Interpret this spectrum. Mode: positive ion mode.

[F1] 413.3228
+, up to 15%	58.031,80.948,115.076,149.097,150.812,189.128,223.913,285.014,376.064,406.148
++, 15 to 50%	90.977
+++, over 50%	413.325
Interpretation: Composition C22H46NaO5+; not identified further. Another ion of the same compound would help confirm this. It comes off at 469 s.

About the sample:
Organism or sample type: Mus musculus
Instrument: Q Exactive
Study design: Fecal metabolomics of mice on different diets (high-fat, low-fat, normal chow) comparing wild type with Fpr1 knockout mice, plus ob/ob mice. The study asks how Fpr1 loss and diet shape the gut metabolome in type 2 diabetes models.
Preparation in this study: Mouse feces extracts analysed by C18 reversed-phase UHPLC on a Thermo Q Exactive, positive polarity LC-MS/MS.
Genotype: wild type
Medium: high-fat diet
Material: feces
Title: SEED - Fpr1
